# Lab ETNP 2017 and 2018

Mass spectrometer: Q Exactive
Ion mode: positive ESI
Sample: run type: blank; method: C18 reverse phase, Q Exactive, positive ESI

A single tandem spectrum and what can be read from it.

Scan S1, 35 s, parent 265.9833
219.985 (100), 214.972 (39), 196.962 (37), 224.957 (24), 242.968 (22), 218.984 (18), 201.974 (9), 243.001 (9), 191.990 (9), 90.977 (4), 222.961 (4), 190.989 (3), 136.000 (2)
Reads as inorganic or metal-containing ion. Confidence 0.65.
